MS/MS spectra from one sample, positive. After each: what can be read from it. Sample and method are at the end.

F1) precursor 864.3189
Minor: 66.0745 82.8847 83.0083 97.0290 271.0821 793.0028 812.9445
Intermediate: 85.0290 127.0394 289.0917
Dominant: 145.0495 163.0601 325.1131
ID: Fragments with one fitting formula: 127.0394 C6H7O3+, 97.0290 C5H5O2+, 85.0290 C4H5O2+. tR 1.9 min.

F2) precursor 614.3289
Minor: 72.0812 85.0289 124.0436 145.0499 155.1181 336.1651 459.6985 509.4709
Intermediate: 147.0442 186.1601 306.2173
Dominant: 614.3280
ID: Fragments with one fitting formula: 155.1181 C8H15N2O+, 85.0289 C4H5O2+, 72.0812 C4H10N+. Candidate ion formulas, none certain: C29H48N3O11+, score 0.10. tR 1.9 min.

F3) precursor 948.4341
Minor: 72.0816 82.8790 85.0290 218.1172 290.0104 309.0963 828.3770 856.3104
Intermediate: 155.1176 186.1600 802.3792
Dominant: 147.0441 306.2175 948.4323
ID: Precursor loses C6H10O4 to 802.3792. Fragments with one fitting formula: 85.0290 C4H5O2+, 72.0816 C4H10N+. tR 2.0 min.

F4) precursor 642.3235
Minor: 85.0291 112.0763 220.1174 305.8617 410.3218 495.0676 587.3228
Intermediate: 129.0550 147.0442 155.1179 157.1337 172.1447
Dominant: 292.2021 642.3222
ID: Best ion formula, uncertain: C30H48N3O12+. (p = 0.79). tR 3.1 min.

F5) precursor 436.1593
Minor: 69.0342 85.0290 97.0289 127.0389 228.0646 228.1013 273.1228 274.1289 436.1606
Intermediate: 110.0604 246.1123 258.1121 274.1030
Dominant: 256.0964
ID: Precursor loses C6H12O6 to 256.0964. Likely formula C21H25NO9 ([M+H]+, ion C21H26NO9+). This scan alone may not settle the call. (p = 0.77). tR 3.8 min.

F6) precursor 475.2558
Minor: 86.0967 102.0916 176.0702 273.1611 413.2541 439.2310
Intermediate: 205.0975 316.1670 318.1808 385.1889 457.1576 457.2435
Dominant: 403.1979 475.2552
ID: Best ion formula, uncertain: C24H35N4O6+. (p = 0.81). tR 3.9 min.

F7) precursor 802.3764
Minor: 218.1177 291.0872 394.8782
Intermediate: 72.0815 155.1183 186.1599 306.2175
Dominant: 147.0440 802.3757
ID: Fragments with one fitting formula: 155.1183 C8H15N2O+, 72.0815 C4H10N+. tR 3.9 min.

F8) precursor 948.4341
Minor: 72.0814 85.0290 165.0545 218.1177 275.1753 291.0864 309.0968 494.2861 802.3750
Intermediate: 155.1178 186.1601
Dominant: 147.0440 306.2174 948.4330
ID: Fragments with one fitting formula: 85.0290 C4H5O2+, 72.0814 C4H10N+. tR 3.9 min.

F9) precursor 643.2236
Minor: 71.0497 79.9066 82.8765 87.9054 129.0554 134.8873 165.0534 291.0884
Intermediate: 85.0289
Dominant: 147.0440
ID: Fragments with one fitting formula: 129.0554 C6H9O3+, 85.0289 C4H5O2+, 71.0497 C4H7O+. tR 3.9 min.

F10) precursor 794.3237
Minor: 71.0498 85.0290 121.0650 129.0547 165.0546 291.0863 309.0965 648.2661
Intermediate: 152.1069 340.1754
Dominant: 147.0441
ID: Likely formula C38H51NO17 ([M+H]+, ion C38H52NO17+). (p = 0.77). tR 4.1 min.

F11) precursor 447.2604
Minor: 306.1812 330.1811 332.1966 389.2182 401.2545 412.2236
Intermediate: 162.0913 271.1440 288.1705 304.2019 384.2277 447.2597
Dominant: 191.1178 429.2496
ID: Precursor loses H2O to 429.2496. Likely formula C23H34N4O5 ([M+H]+, ion C23H35N4O5+). Likely class: Polypeptides. (p = 0.89). tR 4.3 min.
Structure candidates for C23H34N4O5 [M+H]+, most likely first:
CCC(C)C1NC(=O)C(N)Cc2cc(ccc2OC)C=CNC(=O)C(C(C)(C)O)NC1=O (in silico) (0.19)
other (0.81)

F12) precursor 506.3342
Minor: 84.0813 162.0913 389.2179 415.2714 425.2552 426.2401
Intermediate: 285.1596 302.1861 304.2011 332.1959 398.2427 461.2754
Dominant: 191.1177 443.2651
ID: Precursor loses C2H7N to 461.2754. Fragments with one fitting formula: 84.0813 C5H10N+. tR 4.6 min.

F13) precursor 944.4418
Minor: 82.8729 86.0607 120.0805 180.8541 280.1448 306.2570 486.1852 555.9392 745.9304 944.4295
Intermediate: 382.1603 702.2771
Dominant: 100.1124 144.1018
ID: Fragments with one fitting formula: 100.1124 C6H14N+, 86.0607 C4H8NO+. tR 4.9 min.

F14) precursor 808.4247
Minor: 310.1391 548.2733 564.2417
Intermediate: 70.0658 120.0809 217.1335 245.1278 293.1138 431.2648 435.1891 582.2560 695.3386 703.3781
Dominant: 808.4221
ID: Fragments with one fitting formula: 120.0809 C8H10N+, 70.0658 C4H8N+. tR 5.0 min.

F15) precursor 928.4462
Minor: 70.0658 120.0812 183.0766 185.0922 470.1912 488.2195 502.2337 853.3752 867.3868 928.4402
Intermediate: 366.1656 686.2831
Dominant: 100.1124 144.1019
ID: Fragments with one fitting formula: 100.1124 C6H14N+, 70.0658 C4H8N+. tR 5.1 min.

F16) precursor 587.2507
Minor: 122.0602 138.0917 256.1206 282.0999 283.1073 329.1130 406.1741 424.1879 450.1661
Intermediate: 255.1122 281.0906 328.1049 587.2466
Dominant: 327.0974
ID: Likely formula C32H34N4O7 ([M+H]+, ion C32H35N4O7+). (p = 0.86). tR 5.1 min.

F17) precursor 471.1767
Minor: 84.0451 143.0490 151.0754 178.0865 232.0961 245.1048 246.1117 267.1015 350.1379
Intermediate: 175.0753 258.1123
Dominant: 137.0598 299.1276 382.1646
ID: Candidate ion formulas, none certain: C24H27N2O8+, score 0.43. tR 5.1 min.

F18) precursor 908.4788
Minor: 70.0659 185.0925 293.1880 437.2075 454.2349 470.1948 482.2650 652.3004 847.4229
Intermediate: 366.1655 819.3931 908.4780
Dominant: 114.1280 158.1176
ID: Fragments with one fitting formula: 114.1280 C7H16N+, 70.0659 C4H8N+. tR 5.2 min.

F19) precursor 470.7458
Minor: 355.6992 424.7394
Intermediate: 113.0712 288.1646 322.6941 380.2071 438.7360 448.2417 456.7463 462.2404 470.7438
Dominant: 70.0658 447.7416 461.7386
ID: Fragments with one fitting formula: 113.0712 C5H9N2O+, 70.0658 C4H8N+. tR 5.2 min.

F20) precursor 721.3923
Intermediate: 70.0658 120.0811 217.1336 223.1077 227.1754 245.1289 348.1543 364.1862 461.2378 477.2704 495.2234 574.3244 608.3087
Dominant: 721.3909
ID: Fragments with one fitting formula: 120.0811 C8H10N+, 70.0658 C4H8N+. tR 5.3 min.

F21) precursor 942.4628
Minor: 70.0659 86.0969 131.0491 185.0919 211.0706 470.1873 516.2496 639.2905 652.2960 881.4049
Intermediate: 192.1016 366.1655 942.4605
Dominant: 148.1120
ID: Fragments with one fitting formula: 148.1120 C10H14N+, 70.0659 C4H8N+. tR 5.3 min.

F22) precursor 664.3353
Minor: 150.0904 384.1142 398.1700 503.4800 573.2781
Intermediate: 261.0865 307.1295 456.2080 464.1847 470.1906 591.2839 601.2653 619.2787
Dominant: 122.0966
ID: Precursor loses C2H7N to 619.2787. Fragments with one fitting formula: 122.0966 C8H12N+. tR 6.0 min.

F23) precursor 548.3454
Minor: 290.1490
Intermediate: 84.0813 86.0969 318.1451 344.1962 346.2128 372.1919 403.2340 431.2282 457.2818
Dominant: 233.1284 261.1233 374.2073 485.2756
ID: Precursor loses C3H9NO2 to 457.2818. Fragments with one fitting formula: 86.0969 C5H12N+, 84.0813 C5H10N+. tR 6.1 min.

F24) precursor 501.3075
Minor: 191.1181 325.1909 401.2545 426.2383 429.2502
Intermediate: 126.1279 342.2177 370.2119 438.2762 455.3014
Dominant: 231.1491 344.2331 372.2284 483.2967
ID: Precursor loses H2O to 483.2967, CH2O2 to 455.3014. Likely formula C27H40N4O5 ([M+H]+, ion C27H41N4O5+). (p = 0.82). tR 7.4 min.

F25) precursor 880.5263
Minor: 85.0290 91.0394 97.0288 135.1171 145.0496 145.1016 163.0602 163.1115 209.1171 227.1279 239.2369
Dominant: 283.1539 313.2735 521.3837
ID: Likely formula C43H74O17 ([M+NH4]+, ion C43H78NO17+). (p = 0.77). tR 7.6 min.

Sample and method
Species: Selaginella kraussiana
Mass spectrometer: Orbitrap Fusion
Study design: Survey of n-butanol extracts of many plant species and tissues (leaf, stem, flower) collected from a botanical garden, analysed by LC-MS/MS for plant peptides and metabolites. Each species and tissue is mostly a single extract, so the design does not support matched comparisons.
Setting: botanical garden, adult live plants
Material: leaf
Data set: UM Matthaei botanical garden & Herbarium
